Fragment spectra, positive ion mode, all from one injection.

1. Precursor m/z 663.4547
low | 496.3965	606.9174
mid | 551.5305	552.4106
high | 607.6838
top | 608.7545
Ion formula C42H64O4P+; adduct and structure open. This scan alone may not settle the call. Much of the strong signal is not assigned to this ion. tR 21.3 min.

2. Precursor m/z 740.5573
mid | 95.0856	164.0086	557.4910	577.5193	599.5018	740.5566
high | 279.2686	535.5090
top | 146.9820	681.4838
Ion C40H80NNaO7P+, likely [M+Na]+ of C40H80NO7P; structure open. Likely class: Glycerophospholipids. Confidence 0.88. tR 21.3 min.
Peaks:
740.5566 precursor
681.4838 C37H71NaO7P+ loss of C3H9N
557.4910 C35H66NaO3+
535.5090 C35H67O3+
279.2686 C19H35O+
164.0086 C2H8NNaO4P+
146.9820 C2H5NaO4P+
95.0856 C7H11+

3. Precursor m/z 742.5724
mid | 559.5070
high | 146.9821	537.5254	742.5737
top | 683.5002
Ion C40H82NNaO7P+, likely [M+Na]+ of C40H82NO7P; structure open. Likely class: Glycerophospholipids. Confidence 0.95. tR 21.6 min.
Peaks:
742.5737 precursor
683.5002 C37H73NaO7P+ loss of C3H9N
559.5070 C35H68NaO3+
537.5254 C35H69O3+
146.9821 C2H5NaO4P+

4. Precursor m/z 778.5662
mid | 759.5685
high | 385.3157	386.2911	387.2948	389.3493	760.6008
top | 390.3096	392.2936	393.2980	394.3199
Tentative composition C45H79NO7P+. The selected precursor is its M+2 isotope peak. tR 21.6 min.

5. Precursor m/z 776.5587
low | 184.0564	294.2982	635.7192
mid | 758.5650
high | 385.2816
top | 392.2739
Tentative composition C45H79NO7P+. This scan alone may not settle the call. tR 21.7 min.

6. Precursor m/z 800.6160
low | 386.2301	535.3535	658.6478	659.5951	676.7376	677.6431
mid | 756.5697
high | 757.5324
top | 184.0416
Tentative composition C45H87NO8P+. Much of the strong signal is not assigned to this ion. tR 21.7 min.

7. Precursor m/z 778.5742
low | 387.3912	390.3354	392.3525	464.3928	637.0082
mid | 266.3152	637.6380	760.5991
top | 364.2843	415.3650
Tentative composition C45H81NO7P+. tR 21.8 min.
Peaks:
364.2843 C22H38NO3+

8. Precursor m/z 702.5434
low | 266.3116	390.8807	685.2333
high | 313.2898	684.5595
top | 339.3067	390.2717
Tentative composition C39H77NO7P+. This scan alone may not settle the call. tR 21.8 min.

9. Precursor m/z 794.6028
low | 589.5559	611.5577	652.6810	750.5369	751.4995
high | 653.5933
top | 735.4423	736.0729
Ion formula C44H86NNaO7P+; adduct and structure open. This scan alone may not settle the call. Much of the strong signal is not assigned to this ion. tR 21.8 min.

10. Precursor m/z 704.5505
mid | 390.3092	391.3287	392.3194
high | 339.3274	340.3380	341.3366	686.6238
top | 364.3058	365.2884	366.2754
Tentative composition C39H77NO7P+. The selected precursor is its M+2 isotope peak. tR 21.9 min.

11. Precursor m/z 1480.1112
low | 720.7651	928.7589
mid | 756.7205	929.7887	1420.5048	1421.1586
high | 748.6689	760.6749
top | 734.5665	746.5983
Tentative composition C84H157N2O14P2+. Another ion of the same compound would help confirm this. Much of the strong signal is not assigned to this ion. tR 22.0 min.

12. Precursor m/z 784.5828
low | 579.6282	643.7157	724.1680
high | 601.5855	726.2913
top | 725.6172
Tentative composition C42H84NNaO8P+. tR 22.1 min.

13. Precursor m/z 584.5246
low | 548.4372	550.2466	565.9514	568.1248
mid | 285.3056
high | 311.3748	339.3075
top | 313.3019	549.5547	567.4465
Tentative composition C35H70NO5+. This scan alone may not settle the call. Much of the strong signal is not assigned to this ion. tR 22.3 min.

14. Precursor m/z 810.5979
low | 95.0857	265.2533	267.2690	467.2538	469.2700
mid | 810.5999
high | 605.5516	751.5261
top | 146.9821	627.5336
Tentative composition C44H86NNaO8P+. This scan alone may not settle the call. Confidence 0.82. tR 22.3 min.
Peaks:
810.5999 precursor
751.5261 C41H77NaO8P+ loss of C3H9N
605.5516 C39H73O4+
467.2538 C23H41NaO6P+
146.9821 C2H5NaO4P+

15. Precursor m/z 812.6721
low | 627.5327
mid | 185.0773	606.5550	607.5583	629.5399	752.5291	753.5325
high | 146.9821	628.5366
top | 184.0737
Probably SM 42:3;O2, C47H91N2O6P, as [M+H]+. The selected precursor is its M+1 isotope peak. Confidence 0.84. tR 22.3 min.

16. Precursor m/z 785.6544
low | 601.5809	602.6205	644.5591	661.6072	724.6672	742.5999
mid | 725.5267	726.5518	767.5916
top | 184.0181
Tentative composition C45H90N2O6P+. This scan alone may not settle the call. tR 22.4 min.

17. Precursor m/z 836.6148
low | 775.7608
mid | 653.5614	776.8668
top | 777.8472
Tentative composition C46H88NNaO8P+. This scan alone may not settle the call. Much of the strong signal is not assigned to this ion. tR 22.4 min.

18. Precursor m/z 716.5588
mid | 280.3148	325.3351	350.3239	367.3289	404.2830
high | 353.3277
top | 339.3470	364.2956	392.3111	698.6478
Ion formula C40H79NO7P+; adduct and structure open. This scan alone may not settle the call. tR 22.6 min.

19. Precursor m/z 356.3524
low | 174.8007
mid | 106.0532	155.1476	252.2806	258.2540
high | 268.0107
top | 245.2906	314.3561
Tentative composition C22H46NO2+. tR 22.6 min.

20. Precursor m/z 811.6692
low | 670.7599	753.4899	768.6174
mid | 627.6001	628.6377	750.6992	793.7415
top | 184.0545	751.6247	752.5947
Probably SM 42:3;O2, C47H91N2O6P, as [M+H]+. This scan alone may not settle the call. Confidence 0.74. tR 22.6 min.
Peaks:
752.5947 C44H83NO6P+ loss of C3H9N
751.6247 C45H86NO5P+•

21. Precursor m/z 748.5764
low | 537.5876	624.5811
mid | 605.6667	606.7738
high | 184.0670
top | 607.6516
Tentative composition C41H81NO8P+. The selected precursor is its M+2 isotope peak. tR 22.6 min.

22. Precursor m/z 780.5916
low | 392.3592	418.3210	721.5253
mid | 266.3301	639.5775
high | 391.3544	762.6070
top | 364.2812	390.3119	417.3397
Tentative composition C45H83NO7P+. tR 22.7 min.

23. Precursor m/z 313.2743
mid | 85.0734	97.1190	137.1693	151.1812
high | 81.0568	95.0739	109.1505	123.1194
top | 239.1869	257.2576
Tentative composition C19H37O3+. This scan alone may not settle the call. Much of the strong signal is not assigned to this ion. tR 22.7 min.

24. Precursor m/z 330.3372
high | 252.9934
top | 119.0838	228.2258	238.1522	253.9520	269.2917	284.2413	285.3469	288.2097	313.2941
Tentative composition C20H44NO2+. Much of the strong signal is not assigned to this ion. tR 22.7 min.

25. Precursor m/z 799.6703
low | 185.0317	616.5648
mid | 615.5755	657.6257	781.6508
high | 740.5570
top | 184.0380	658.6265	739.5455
Probably SM 41:2;O2, C46H91N2O6P, as [M+H]+. Confidence 0.83. tR 22.8 min.
Peaks:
658.6265 C40H85NO3P+
184.0380 C4H11NO5P+

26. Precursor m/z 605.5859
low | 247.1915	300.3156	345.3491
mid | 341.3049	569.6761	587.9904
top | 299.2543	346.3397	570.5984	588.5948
Likely inorganic or metal-containing ion. This scan alone may not settle the call. Confidence 0.78. tR 22.8 min.

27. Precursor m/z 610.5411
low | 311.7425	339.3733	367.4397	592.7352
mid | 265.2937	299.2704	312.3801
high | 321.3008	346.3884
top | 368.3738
Tentative composition C37H72NO5+. This scan alone may not settle the call. tR 22.8 min.

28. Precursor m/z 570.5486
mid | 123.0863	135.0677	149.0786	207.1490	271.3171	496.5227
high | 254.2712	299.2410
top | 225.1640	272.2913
Tentative composition C35H72NO4+. This scan alone may not settle the call. Much of the strong signal is not assigned to this ion. tR 22.8 min.

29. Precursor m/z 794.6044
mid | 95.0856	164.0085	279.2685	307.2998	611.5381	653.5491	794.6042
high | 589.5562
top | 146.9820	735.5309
Tentatively the lipid PC O-36:2 (C44H86NO7P, [M+Na]+). Confidence 0.64. tR 22.8 min.
Peaks:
794.6042 precursor
735.5309 C41H77NaO7P+ loss of C3H9N
611.5381 C39H72NaO3+
589.5562 C39H73O3+
307.2998 C21H39O+
279.2685 C19H35O+
164.0085 C2H8NNaO4P+
146.9820 C2H5NaO4P+
95.0856 C7H11+

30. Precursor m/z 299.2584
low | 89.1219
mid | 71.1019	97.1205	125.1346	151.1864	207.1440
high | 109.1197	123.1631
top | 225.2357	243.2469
Ion formula C18H35O3+; adduct and structure open. This scan alone may not settle the call. Much of the strong signal is not assigned to this ion. tR 22.9 min.

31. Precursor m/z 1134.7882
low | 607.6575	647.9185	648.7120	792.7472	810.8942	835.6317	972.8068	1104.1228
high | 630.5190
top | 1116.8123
Tentative composition C60H112NO18+. This scan alone may not settle the call. Much of the strong signal is not assigned to this ion. tR 22.9 min.

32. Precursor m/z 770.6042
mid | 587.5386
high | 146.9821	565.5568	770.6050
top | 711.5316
Ion C42H86NNaO7P+, likely [M+Na]+ of C42H86NO7P; structure open. Likely class: Glycerophospholipids. Confidence 0.87. tR 22.9 min.
Peaks:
770.6050 precursor
711.5316 C39H77NaO7P+ loss of C3H9N
587.5386 C37H72NaO3+
565.5568 C37H73O3+
146.9821 C2H5NaO4P+

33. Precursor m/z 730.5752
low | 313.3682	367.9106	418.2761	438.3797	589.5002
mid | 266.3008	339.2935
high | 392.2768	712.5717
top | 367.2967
Tentative composition C41H81NO7P+. Likely class: Glycerophospholipids. Confidence 0.78. tR 23.0 min.
Peaks:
367.2967 C19H44O4P+

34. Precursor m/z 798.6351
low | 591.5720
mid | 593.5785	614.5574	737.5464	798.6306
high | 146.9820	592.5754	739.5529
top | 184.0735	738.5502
Tentative composition C46H89NO7P+. This scan alone may not settle the call. tR 23.0 min.

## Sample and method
Sample origin: Homo sapiens
Instrument: LTQ Orbitrap Velos
Strain: HEK293T
Treatment: viral protein orf9b plasmid
Material: cells
Time: 48 h
Study: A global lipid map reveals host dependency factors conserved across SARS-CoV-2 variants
